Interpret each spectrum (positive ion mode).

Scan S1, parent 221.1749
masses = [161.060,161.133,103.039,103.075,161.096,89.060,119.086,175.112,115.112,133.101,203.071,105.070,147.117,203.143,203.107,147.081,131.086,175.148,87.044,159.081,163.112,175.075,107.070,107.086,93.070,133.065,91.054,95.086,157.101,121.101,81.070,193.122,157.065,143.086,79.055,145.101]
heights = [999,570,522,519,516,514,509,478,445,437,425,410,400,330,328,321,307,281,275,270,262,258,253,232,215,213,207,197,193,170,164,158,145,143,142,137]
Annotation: Ion formula C11H25O4+; adduct and structure open. A better scan would help confirm this. Eluted at 6.2 min.

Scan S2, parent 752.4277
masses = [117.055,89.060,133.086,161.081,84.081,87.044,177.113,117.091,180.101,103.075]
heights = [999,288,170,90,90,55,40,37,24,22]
assignment = ["C5H9O3+","C4H9O2+","","C7H13O4+","","C4H7O2+","C8H17O4+","","",""]
Annotation: [M+NH4]+ of C32H62O18; best candidate, uncertain: COC(=O)COCCOCCOCCOCCOCCOCCOCCOCCOCCOCCOCCOCCOCCOCC(=O)OC. (p = 0.61). Eluted at 6.2 min.
Possible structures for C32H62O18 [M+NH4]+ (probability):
COC(=O)COCCOCCOCCOCCOCCOCCOCCOCCOCCOCCOCCOCCOCCOCC(=O)OC 0.61
O=C(O)CCOCCOCCOCCOCCOCCOCCOCCOCCOCCOCCOCCOCCOCCOCCC(=O)O 0.11
other 0.28

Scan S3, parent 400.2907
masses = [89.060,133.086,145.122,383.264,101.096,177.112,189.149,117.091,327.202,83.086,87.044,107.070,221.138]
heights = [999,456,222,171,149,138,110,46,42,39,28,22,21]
assignment = ["C4H9O2+","","C8H17O2+","C18H39O8+ (loss of NH3)","C6H13O+","C8H17O4+","C10H21O3+","C6H13O2+","C14H31O8+ (loss of C4H11N)","","","",""]
Annotation: Likely CCCCOCCOCCOCCOCCOCCOCCOCCO (C18H38O8, [M+NH4]+). Class: Organooxygen compounds. (p = 0.72). Eluted at 6.2 min.
Possible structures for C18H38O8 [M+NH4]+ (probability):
CCCCOCCOCCOCCOCCOCCOCCOCCO 0.72
other 0.28

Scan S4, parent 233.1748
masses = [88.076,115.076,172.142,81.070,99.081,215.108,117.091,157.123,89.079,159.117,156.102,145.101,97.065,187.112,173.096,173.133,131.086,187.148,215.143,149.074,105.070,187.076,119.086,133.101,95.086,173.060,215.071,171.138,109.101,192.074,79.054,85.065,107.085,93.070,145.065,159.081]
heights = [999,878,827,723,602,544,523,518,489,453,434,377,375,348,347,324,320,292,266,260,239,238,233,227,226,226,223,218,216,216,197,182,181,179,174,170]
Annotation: Ion formula C12H25O4+; adduct and structure open. A better scan would help confirm this. Eluted at 6.2 min.

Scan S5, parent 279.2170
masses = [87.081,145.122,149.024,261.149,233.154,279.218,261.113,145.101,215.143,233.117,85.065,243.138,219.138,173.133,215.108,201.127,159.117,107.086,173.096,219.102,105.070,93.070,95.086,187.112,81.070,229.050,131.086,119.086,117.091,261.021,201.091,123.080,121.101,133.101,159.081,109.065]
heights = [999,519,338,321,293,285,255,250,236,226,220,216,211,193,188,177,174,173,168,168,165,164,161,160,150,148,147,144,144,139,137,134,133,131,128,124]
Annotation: [M+H]+ of C14H30O5; a weak lead is CCOCC(C)OCC(C)OCC(C)OCC(C)O or something close to it. Eluted at 6.3 min.

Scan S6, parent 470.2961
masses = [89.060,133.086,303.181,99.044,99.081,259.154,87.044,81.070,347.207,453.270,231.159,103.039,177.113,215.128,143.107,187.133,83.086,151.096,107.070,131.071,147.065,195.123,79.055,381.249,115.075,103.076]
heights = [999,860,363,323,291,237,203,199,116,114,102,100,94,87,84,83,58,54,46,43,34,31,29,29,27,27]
assignment = ["C4H9O2+","","","C5H7O2+","C6H11O+","","C4H7O2+","C6H9+","","C21H41O10+ (loss of NH3)","C12H23O4+","C4H7O3+","C8H17O4+","C11H19O4+","C8H15O2+","C10H19O3+","C6H11+","C6H15O4+","C4H11O3+","C6H11O3+","","","","","",""]
Annotation: C21H44NO10+; most likely C21H40O10 as [M+NH4]+. No structure assigned. (p = 0.89). Eluted at 6.3 min.

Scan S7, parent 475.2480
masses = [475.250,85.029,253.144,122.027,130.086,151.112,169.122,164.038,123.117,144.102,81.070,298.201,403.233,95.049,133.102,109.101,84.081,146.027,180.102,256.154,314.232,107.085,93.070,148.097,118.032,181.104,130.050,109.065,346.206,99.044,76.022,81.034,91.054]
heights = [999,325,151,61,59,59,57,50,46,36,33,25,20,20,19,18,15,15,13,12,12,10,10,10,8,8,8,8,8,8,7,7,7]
assignment = ["C22H39N2O7S+ (precursor)","C4H5O2+","C14H21O4+","C3H8NO2S+","C6H12NO2+","C10H15O+","C10H17O2+","C5H10NO3S+","C9H15+","C7H14NO2+","C6H9+","C16H28NO4+","","C6H7O+","","C8H13+","C5H10N+","C5H8NO2S+","C10H14NO2+","","","","","","","","","","","","","",""]
Annotation: C22H39N2O7S+; most likely C22H38N2O7S as [M+H]+. No structure assigned. (p = 0.79). Eluted at 6.3 min.
Possible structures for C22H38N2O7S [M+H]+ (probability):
CCCCCC=CC(CC(=O)OC(CC(=O)[O-])C[N+](C)(C)C)SCC(NC(C)=O)C(=O)O (in silico) 0.17
other 0.83

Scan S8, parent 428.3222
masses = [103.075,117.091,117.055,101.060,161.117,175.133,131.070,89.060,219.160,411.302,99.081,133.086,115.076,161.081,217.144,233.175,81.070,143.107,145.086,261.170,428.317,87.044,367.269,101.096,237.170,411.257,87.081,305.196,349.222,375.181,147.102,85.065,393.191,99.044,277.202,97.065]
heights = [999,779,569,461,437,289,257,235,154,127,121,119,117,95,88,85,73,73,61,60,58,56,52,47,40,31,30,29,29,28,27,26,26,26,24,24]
assignment = ["C5H11O2+","C6H13O2+","C5H9O3+","C5H9O2+","C8H17O3+","C9H19O3+","C6H11O3+","C4H9O2+","C11H23O4+","","C6H11O+","","C6H11O2+","C7H13O4+","C11H21O4+","C12H25O4+","C6H9+","C8H15O2+","C7H13O3+","","C20H46NO8+ (precursor)","C4H7O2+","C18H39O7+ (loss of C2H7NO)","C6H13O+","","","","","","","","","","","",""]
Annotation: C20H46NO8+; most likely C20H42O8 as [M+NH4]+. No structure assigned. (p = 0.81). Eluted at 6.3 min.

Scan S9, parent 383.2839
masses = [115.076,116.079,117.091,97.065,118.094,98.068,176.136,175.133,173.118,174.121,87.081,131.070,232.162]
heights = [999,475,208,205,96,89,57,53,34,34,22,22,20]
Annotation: C18H40NO7+; most likely C18H36O7 as [M+NH4]+. No structure assigned. The selected precursor is its M+1 isotope peak. (p = 0.74). Eluted at 6.4 min.

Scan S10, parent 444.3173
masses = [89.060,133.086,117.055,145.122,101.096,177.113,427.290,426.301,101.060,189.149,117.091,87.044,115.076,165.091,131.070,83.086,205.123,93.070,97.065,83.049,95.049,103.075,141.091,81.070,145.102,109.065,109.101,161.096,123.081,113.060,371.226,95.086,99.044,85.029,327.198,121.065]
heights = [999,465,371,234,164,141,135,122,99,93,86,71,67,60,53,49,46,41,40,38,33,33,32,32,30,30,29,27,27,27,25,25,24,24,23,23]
assignment = ["C4H9O2+","","C5H9O3+","C8H17O2+","C6H13O+","C8H17O4+","C20H43O9+ (loss of NH3)","","C5H9O2+","C10H21O3+","C6H13O2+","C4H7O2+","C6H11O2+","C10H13O2+","C6H11O3+","C6H11+","C13H17O2+","C7H9+","C6H9O+","","","","","","","","","","","","","","","","",""]
Annotation: C20H46NO9+; most likely C20H42O9 as [M+NH4]+. No structure assigned. (p = 1.00). Eluted at 6.4 min.
Possible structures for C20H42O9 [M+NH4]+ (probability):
CCCCOCCOCCOCCOCCOCCOCCOCCOCCO 0.30
CC(C)COCCOCCOCCOCCOCCOCCOCCOCCO 0.05
other 0.65

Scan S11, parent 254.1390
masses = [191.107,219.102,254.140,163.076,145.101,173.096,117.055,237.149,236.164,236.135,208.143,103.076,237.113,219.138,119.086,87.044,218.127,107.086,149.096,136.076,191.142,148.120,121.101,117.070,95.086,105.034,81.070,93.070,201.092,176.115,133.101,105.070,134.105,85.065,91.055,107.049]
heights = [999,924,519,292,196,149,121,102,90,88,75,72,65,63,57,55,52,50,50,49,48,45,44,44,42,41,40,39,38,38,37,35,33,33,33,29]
assignment = ["C12H15O2+ (loss of CH5NO2)","C13H15O3+ (loss of H2O + NH3)","C13H20NO4+ (precursor)","C10H11O2+ (loss of C3H9NO2)","C11H13+","C12H13O+ (loss of CH7NO3)","C5H9O3+","","","","","C5H11O2+","C13H17O4+ (loss of NH3)","","C9H11+","C4H7O2+","","C8H11+","C10H13O+","","","","C9H13+","C9H9+","C7H11+","C7H5O+","C6H9+","","","","","","","","",""]
Annotation: Likely Ibuprofen carboxy acid, CC(Cc1ccc(C(C)C(=O)O)cc1)C(=O)O (C13H16O4, [M+NH4]+). (p = 0.79). Eluted at 6.5 min.
Possible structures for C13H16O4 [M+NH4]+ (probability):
Ibuprofen carboxy acid, CC(Cc1ccc(C(C)C(=O)O)cc1)C(=O)O 0.79
other 0.21

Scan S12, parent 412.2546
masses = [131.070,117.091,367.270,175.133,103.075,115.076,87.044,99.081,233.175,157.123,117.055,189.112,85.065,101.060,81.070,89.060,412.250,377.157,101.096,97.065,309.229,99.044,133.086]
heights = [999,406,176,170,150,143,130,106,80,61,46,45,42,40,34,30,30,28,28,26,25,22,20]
assignment = ["C6H11O3+","C6H13O2+","","C9H19O3+","C5H11O2+","C6H11O2+","C4H7O2+","C6H11O+","C12H25O4+","C9H17O2+","C5H9O3+","C9H17O4+","C5H9O+","C5H9O2+","","","C18H38NO9+ (precursor)","","","","","",""]
Annotation: C18H38NO9+; most likely C18H34O9 as [M+NH4]+. No structure assigned. (p = 0.81). Eluted at 6.5 min.

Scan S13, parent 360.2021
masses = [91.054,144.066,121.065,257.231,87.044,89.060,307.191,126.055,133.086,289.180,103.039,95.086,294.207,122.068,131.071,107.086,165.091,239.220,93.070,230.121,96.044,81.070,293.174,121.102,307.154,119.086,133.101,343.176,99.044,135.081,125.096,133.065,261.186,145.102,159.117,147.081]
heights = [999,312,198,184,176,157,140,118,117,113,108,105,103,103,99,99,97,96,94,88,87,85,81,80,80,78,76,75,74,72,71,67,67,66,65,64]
assignment = ["C7H7+","C6H10NO3+","C8H9O+","","C4H7O2+","C4H9O2+","","C6H8NO2+","","","C4H7O3+","C7H11+","","","C6H11O3+","C8H11+","C10H13O2+","","C7H9+","","C5H6NO+","C6H9+","","C9H13+","C17H23O5+ (loss of 2 H2O + NH3)","C9H11+","","C17H27O7+ (loss of NH3)","C5H7O2+","C9H11O+","C8H13O+","C9H9O+","","C11H13+","C12H15+","C10H11O+"]
Annotation: C17H30NO7+; most likely C17H29NO7 as [M+H]+. No structure assigned. A better scan would help confirm this. (p = 0.88). Eluted at 6.6 min.

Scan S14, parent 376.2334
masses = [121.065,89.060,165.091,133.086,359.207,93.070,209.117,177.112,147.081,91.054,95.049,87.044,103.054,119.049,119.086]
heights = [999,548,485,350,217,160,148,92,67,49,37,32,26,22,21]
assignment = ["C8H9O+","C4H9O2+","C10H13O2+","","C18H31O7+ (loss of NH3)","C7H9+","","C8H17O4+","C10H11O+","C7H7+","","","","",""]
Annotation: Likely OCCOCCOCCOCCOCCOCCOc1ccccc1 (C18H30O7, [M+NH4]+). (p = 0.78). Eluted at 6.6 min.
Possible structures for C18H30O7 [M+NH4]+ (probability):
OCCOCCOCCOCCOCCOCCOc1ccccc1 0.78
other 0.22

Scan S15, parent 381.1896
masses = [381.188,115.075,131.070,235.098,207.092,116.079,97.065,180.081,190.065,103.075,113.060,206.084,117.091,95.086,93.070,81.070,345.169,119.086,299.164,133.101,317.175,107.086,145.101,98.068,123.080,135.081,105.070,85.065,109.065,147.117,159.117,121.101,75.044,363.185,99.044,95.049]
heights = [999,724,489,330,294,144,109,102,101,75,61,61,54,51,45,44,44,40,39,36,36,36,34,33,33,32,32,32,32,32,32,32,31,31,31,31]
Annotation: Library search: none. No formula scored well. By mass alone: 131.070 C6H11O3+, 119.086 C9H11+, 117.091 C6H13O2+, 115.075 C6H11O2+, 113.060 C6H9O2+, 103.075 C5H11O2+, 97.065 C6H9O+, 95.086 C7H11+, 93.070 C7H9+, 81.070 C6H9+. Eluted at 6.6 min.

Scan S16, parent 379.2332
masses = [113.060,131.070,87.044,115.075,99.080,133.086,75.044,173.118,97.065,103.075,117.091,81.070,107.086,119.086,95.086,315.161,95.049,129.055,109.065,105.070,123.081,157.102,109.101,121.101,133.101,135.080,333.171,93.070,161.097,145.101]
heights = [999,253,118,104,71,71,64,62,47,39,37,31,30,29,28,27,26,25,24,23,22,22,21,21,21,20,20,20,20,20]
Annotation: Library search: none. Candidate ion formulas, none certain: C18H35O8+ (score 0.89, explains 97%). If right, neutral C18H34O8, [M+H]+. Assuming C18H35O8+: assigned ions: 173.118 C9H17O3+, 131.070 C6H11O3+, 115.075 C6H11O2+, 113.060 C6H9O2+, 99.080 C6H11O+, 97.065 C6H9O+, 87.044 C4H7O2+, 75.044 C3H7O2+. Eluted at 6.6 min.

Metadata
Source given for the study: environmental samples
Acquired on: Q Exactive
Study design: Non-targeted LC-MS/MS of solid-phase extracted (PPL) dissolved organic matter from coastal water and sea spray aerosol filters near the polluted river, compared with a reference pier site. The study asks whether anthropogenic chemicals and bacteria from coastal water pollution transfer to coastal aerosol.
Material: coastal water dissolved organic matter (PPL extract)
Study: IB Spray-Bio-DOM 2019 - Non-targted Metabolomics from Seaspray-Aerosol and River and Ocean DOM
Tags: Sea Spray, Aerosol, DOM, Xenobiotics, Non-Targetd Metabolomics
